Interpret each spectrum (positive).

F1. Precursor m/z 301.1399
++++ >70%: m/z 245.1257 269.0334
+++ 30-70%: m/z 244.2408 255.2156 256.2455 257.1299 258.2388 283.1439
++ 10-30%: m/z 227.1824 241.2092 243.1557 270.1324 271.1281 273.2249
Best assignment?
Tentative composition C16H22NaO4+. Another ion of the same compound would help confirm this. Much of the strong signal is not assigned to this ion. It comes off at 721 s.

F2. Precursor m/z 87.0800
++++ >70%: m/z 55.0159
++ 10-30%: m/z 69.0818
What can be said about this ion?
Tentative composition C5H11O+. A better scan would help confirm this. Much of the strong signal is not assigned to this ion. It comes off at 722 s.

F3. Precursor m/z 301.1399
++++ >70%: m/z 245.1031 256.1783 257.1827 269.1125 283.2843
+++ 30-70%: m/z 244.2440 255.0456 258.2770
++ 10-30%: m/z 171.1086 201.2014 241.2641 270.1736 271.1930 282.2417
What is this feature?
Tentative composition C16H22NaO4+. Another ion of the same compound would help confirm this. Much of the strong signal is not assigned to this ion. It comes off at 722 s.

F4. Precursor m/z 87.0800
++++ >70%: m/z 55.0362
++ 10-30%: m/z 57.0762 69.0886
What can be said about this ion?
The ion is C5H11O+. A better scan would help confirm this. Much of the strong signal is not assigned to this ion. It comes off at 723 s.

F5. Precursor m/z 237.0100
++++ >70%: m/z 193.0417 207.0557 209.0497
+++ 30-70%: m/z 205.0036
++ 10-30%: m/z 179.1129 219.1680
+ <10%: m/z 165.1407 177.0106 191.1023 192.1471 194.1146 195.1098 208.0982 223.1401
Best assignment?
Likely inorganic or metal-containing ion. A better scan would help confirm this. It comes off at 723 s.

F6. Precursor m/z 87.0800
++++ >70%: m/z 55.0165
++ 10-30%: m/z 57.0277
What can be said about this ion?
Tentative composition C5H11O+. A better scan would help confirm this. Much of the strong signal is not assigned to this ion. It comes off at 724 s.

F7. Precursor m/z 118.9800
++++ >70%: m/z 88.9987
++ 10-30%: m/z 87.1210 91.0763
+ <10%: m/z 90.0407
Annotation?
Likely inorganic or metal-containing ion. A better scan would help confirm this. It comes off at 726 s.

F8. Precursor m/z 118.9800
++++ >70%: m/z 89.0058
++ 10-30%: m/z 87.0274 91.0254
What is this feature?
Likely inorganic or metal-containing ion. A better scan would help confirm this. It comes off at 727 s.

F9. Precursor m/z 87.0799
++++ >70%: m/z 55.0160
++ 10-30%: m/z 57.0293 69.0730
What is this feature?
Tentative composition C5H11O+. Much of the strong signal is not assigned to this ion. It comes off at 731 s.

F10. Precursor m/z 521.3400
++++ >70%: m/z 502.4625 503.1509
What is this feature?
Tentative composition C26H51NO7P+. What was isolated is the M+1 isotope of that ion. It comes off at 738 s.

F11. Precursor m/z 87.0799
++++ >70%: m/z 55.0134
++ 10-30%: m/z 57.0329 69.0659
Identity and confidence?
Tentative composition C5H11O+. A better scan would help confirm this. Much of the strong signal is not assigned to this ion. It comes off at 738 s.

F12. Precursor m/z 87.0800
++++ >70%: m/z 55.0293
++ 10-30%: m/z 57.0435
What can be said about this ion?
Tentative composition C5H11O+. A better scan would help confirm this. Much of the strong signal is not assigned to this ion. It comes off at 740 s.

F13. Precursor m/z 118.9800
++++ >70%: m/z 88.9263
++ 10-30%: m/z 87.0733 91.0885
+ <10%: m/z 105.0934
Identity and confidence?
Likely inorganic or metal-containing ion. A better scan would help confirm this. It comes off at 742 s.

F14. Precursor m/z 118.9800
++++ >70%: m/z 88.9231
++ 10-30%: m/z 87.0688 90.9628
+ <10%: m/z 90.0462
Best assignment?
Likely inorganic or metal-containing ion. A better scan would help confirm this. It comes off at 757 s.

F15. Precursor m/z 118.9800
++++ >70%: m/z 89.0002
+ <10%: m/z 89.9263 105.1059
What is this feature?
Likely inorganic or metal-containing ion. A better scan would help confirm this. It comes off at 772 s.

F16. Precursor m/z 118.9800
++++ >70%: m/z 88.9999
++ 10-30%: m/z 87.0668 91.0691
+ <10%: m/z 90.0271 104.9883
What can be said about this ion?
Likely inorganic or metal-containing ion. A better scan would help confirm this. It comes off at 773 s.

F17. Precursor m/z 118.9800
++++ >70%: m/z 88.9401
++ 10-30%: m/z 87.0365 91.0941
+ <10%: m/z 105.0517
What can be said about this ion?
Likely inorganic or metal-containing ion. A better scan would help confirm this. It comes off at 776 s.

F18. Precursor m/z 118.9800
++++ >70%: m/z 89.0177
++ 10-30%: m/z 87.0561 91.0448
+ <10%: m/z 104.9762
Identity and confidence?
Likely inorganic or metal-containing ion. A better scan would help confirm this. It comes off at 777 s.

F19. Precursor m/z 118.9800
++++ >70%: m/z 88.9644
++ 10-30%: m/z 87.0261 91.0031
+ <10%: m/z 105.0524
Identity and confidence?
Likely inorganic or metal-containing ion. A better scan would help confirm this. It comes off at 779 s.

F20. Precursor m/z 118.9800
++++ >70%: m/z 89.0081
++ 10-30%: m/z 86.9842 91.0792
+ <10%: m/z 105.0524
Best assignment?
Likely inorganic or metal-containing ion. A better scan would help confirm this. It comes off at 782 s.

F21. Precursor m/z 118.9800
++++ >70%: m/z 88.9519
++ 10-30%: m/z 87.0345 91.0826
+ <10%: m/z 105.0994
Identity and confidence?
Likely inorganic or metal-containing ion. A better scan would help confirm this. It comes off at 785 s.

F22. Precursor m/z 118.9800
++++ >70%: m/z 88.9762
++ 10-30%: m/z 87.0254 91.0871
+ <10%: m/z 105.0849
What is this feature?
Likely inorganic or metal-containing ion. A better scan would help confirm this. It comes off at 788 s.

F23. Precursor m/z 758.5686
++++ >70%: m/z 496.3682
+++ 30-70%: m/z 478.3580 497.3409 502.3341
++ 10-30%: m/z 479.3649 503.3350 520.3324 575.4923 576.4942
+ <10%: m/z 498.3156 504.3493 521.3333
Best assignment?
Tentative composition C42H81NO8P+. A better scan would help confirm this. It comes off at 791 s.
Annotated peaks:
479.3649 = C29H52O3P+
497.3409 = C28H50O5P+
498.3156 = C23H49NO8P+

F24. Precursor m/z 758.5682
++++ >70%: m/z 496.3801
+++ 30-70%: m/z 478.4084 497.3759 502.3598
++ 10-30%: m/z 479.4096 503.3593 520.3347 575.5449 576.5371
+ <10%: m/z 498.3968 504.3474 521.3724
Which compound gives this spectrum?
Tentative composition C42H81NO8P+. A better scan would help confirm this. It comes off at 793 s.
Annotated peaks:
497.3759 = C29H54O4P+
504.3474 = C26H51NO6P+
520.3347 = C26H51NO7P+
575.5449 = C38H71O3+ (loss of C4H10NO5P)
576.5371 = C37H70NO3+ (loss of C5H11O5P)

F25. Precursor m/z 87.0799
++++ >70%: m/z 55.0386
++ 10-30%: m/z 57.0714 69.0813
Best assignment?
The ion is C5H11O+. A better scan would help confirm this. Much of the strong signal is not assigned to this ion. It comes off at 794 s.

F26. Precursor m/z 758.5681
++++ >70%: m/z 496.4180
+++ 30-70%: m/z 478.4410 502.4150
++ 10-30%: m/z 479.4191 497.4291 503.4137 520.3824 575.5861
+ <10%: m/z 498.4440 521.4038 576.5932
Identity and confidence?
Tentative composition C42H81NO8P+. A better scan would help confirm this. It comes off at 794 s.

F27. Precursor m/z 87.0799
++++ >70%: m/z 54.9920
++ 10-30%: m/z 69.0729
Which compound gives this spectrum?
The ion is C5H11O+. A better scan would help confirm this. Much of the strong signal is not assigned to this ion. It comes off at 795 s.

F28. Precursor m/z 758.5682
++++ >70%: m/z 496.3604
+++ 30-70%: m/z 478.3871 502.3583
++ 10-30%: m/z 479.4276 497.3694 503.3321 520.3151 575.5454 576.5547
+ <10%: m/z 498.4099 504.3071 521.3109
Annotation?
Tentative composition C42H81NO8P+. It comes off at 795 s.

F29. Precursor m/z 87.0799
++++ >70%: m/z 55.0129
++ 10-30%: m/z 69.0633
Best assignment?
Tentative composition C5H11O+. A better scan would help confirm this. Much of the strong signal is not assigned to this ion. It comes off at 796 s.

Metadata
Species: Homo sapiens
Instrument: LTQ Orbitrap Velos (Thermo Scientific)
Study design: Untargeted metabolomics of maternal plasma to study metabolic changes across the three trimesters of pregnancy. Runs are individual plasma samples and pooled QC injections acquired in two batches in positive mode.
Sample metadata: material: maternal plasma
Project: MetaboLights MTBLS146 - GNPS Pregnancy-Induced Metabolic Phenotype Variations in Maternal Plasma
Keywords: Homo sapiens
